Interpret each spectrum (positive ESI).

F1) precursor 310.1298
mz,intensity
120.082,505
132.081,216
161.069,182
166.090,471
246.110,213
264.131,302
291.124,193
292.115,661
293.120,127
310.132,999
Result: Fragments with one fitting formula: 132.081 C9H10N+, 120.082 C8H10N+. Possible markers: 120.082 (phenylalanine immonium). No confident formula. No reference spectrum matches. Retention 50 s.

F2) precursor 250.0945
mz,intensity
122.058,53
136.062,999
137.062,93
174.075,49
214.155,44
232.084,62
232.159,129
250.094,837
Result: Best ion formula, uncertain: C10H12N5O3+. Confidence 0.68. Retention 51 s.
Peaks:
136.062 = C5H6N5+
232.084 = C10H10N5O2+
250.094 = precursor

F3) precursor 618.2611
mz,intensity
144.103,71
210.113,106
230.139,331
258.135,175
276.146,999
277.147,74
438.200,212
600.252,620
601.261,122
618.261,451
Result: C24H44NO17+; most likely C24H43NO17 as [M+H]+. No structure assigned. Confidence 0.85. Retention 51 s.
Peaks:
144.103 = C7H14NO2+
210.113 = C11H16NO3+
230.139 = C11H20NO4+
258.135 = C12H20NO5+
276.146 = C12H22NO6+
438.200 = C18H32NO11+
600.252 = C24H42NO16+
601.261 = C24H43NO16+•
618.261 = precursor

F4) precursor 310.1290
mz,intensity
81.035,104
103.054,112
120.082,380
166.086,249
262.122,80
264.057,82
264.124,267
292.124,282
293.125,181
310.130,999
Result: Best ion formula, uncertain: C15H20NO6+. Retention 51 s.

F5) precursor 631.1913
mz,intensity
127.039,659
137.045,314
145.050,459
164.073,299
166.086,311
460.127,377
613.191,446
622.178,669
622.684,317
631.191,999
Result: No confident formula. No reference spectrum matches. Retention 51 s.

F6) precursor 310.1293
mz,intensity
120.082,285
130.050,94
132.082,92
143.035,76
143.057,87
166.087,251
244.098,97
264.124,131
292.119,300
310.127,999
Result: Precursor loses H2O to 292.119, CH2O2 to 264.124. Fragments with one fitting formula: 132.082 C9H10N+, 130.050 C5H8NO3+. No confident formula. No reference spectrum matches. Retention 52 s.

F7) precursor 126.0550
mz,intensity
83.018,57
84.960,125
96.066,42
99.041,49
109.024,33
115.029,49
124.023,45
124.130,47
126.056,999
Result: Best ion formula, uncertain: C6H8NO2+. Retention 54 s.

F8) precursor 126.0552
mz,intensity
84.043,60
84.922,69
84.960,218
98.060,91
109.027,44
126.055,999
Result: C6H8NO2+; most likely C6H7NO2 as [M+H]+. No structure assigned. Retention 55 s.

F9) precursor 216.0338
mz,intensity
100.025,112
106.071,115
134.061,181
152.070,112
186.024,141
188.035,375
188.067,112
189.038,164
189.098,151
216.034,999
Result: Precursor loses CH2O to 186.024. No confident formula. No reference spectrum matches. Retention 55 s.

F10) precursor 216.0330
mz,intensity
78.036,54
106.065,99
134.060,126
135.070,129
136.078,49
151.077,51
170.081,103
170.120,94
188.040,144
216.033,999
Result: Fragments with one fitting formula: 106.065 C7H8N+. No confident formula. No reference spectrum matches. Retention 56 s.

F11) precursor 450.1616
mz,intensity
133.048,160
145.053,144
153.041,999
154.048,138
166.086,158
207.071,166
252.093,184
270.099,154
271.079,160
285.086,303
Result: Precursor loses C6H12O6 to 270.099. No confident formula. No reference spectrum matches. Retention 58 s.

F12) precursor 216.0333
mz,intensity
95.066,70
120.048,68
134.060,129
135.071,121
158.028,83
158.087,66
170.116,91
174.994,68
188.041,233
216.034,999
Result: No confident formula. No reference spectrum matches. Retention 58 s.

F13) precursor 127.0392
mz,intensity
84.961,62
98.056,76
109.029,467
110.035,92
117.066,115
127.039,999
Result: Best ion formula, uncertain: C6H7O3+. A better scan would help confirm this. Confidence 0.69. Retention 58 s.
Peaks:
109.029 = C6H5O2+
127.039 = precursor

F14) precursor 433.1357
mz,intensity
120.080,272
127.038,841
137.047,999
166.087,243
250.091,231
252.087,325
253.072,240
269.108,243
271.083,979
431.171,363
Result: Precursor loses C6H10O5 to 271.083, C6H12O6 to 253.072. Fragments with one fitting formula: 166.087 C9H12NO2+. Candidate ion formulas, none certain: C19H21N4O8+ (78% of fragment height). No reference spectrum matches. Retention 59 s.

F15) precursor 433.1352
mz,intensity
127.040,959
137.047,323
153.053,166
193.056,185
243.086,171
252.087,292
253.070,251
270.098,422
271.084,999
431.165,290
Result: Precursor loses C6H12O6 to 253.070. Fragments with one fitting formula: 127.040 C6H7O3+. No confident formula. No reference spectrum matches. Retention 60 s.

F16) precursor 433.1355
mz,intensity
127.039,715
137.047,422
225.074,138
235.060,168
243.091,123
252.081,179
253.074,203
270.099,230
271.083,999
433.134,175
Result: Precursor loses C6H10O5 to 271.083. No confident formula. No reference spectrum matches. Retention 60 s.

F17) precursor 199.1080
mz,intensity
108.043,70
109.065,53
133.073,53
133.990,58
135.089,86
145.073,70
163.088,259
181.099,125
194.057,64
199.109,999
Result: Best ion formula, uncertain: C9H15N2O3+. Retention 62 s.

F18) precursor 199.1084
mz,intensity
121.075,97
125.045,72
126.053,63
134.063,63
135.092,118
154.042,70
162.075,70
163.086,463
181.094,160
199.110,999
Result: Precursor loses 2 H2O to 163.086, CH2O2 + H2O to 135.092. Fragments with one fitting formula: 135.092 C8H11N2+, 121.075 C7H9N2+. No confident formula. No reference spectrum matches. Retention 64 s.

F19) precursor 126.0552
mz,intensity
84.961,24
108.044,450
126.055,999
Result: Best ion formula, uncertain: C6H8NO2+. A better scan would help confirm this. Confidence 0.83. Retention 65 s.
Peaks:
108.044 = C6H6NO+
126.055 = precursor
Possible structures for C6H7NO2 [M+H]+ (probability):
N-Ethylmaleimide, CCN1C(=O)C=CC1=O, p=0.29
1,4-dihydroazepine-5,7-dione, O=C1CC=CNC(=O)C1, p=0.08
4-methylidenepiperidine-2,6-dione, C=C1CC(=O)NC(=O)C1, p=0.03
other, p=0.60

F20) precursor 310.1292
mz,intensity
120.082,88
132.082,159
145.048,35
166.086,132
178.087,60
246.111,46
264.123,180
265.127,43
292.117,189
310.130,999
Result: C15H20NO6+; most likely C15H19NO6 as [M+H]+. No structure assigned. Confidence 0.74. Retention 66 s.
Peaks:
120.082 = C8H10N+
132.082 = C9H10N+
166.086 = C9H12NO2+
178.087 = C10H12NO2+
264.123 = C14H18NO4+
310.130 = precursor

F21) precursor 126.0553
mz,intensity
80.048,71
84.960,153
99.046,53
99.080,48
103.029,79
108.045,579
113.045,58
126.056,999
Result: C6H8NO2+; most likely C6H7NO2 as [M+H]+. No structure assigned. A better scan would help confirm this. Confidence 0.77. Retention 66 s.
Peaks:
108.045 = C6H6NO+
126.056 = precursor
Possible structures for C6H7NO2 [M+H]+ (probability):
N-Ethylmaleimide, CCN1C(=O)C=CC1=O, p=0.37
1,4-dihydroazepine-5,7-dione, O=C1CC=CNC(=O)C1, p=0.10
4-methylidenepiperidine-2,6-dione, C=C1CC(=O)NC(=O)C1, p=0.04
other, p=0.49

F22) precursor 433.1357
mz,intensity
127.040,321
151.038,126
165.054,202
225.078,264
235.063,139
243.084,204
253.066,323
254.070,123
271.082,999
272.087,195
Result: Precursor loses C6H10O5 to 271.082. Fragments with one fitting formula: 127.040 C6H7O3+. No confident formula. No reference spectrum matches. Retention 66 s.

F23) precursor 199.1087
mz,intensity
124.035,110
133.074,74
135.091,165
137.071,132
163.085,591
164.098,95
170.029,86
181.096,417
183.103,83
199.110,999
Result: Fragments with one fitting formula: 137.071 C7H9N2O+, 135.091 C8H11N2+. No confident formula. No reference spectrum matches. Retention 66 s.

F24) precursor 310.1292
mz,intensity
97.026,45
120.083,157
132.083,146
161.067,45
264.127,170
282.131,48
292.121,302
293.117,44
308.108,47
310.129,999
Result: Best ion formula, uncertain: C15H20NO6+. Retention 67 s.

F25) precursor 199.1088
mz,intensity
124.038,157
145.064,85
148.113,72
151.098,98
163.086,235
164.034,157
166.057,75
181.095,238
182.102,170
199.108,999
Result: Ion formula C9H15N2O3+; adduct and structure open. A better scan would help confirm this. Retention 67 s.

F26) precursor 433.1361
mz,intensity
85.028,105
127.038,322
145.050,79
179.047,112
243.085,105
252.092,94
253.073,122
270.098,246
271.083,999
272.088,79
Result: Precursor loses C6H10O5 to 271.083, C6H12O6 to 253.073. Fragments with one fitting formula: 85.028 C4H5O2+. No confident formula. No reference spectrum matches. Retention 68 s.

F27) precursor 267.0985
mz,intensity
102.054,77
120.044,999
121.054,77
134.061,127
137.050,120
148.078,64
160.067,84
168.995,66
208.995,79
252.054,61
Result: [M+H]+ of C12H14N2O5; a weak lead is Aminobenzoyl-glutamate, Nc1ccc(C(=O)NC(CCC(=O)O)C(=O)O)cc1 or something close to it. Likely class: Carboxylic acids and derivatives. Confidence 0.60. Retention 68 s.
Peaks:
120.044 = C7H6NO+
Possible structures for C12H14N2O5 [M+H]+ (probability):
Aminobenzoyl-glutamate, Nc1ccc(C(=O)NC(CCC(=O)O)C(=O)O)cc1, p=0.39
other, p=0.61

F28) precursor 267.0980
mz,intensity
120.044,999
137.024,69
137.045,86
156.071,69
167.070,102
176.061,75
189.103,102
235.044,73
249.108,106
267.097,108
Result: Best ion formula, uncertain: C12H15N2O5+. Retention 69 s.

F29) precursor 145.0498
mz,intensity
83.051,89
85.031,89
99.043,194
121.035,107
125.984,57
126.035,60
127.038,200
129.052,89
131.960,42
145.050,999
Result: Ion formula C6H9O4+; adduct and structure open. Retention 70 s.

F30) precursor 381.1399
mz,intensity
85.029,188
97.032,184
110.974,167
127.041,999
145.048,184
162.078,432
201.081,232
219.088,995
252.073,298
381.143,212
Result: Best ion formula, uncertain: C15H25O11+. Much of the strong signal is not assigned to this ion. Retention 71 s.

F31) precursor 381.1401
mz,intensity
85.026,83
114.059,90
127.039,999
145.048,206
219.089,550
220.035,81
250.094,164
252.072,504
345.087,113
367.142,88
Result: Best ion formula, uncertain: C15H25O11+. A better scan would help confirm this. Much of the strong signal is not assigned to this ion. Retention 71 s.

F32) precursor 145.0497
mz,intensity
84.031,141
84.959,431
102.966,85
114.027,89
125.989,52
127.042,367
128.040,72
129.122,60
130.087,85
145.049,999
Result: Best ion formula, uncertain: C6H9O4+. Retention 73 s.

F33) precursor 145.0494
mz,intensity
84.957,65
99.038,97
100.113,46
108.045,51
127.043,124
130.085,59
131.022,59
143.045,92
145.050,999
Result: Best ion formula, uncertain: C6H9O4+. A better scan would help confirm this. Retention 74 s.

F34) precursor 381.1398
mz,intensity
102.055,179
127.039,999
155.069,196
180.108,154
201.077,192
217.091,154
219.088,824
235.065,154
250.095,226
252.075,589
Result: Best ion formula, uncertain: C15H25O11+. A better scan would help confirm this. Much of the strong signal is not assigned to this ion. Retention 74 s.

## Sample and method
Species: Mus musculus
Instrument: Bruker impact HD (Q-TOF)
Study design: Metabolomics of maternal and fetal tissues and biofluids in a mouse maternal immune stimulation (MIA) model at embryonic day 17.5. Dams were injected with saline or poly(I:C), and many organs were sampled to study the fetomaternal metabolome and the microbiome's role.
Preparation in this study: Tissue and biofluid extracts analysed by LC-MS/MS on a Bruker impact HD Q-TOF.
This injection: time: embryonic day 17.5; material: maternal liver; treatment: saline (vehicle control)
Dataset: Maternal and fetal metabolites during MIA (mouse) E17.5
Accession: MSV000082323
